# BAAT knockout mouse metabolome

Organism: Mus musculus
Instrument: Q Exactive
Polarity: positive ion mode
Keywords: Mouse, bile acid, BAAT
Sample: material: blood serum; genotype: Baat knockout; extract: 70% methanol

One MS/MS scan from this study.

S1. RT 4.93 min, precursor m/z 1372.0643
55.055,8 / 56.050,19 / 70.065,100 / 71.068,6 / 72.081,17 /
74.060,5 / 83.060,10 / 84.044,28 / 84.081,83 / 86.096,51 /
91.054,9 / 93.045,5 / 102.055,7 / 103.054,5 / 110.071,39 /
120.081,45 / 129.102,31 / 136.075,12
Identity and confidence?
Low-mass fragments fit 136.075 C8H10NO+, 129.102 C6H13N2O+, 120.081 C8H10N+, 110.071 C5H8N3+, 103.054 C8H7+, 102.055 C4H8NO2+, 93.045 C5H5N2+, 91.054 C7H7+, 86.096 C5H12N+, 84.081 C5H10N+, 84.044 C4H6NO+, 83.060 C4H7N2+, 74.060 C3H8NO+, 72.081 C4H10N+, 70.065 C4H8N+, 56.050 C3H6N+, 55.055 C4H7+. No formula scored well. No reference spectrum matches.
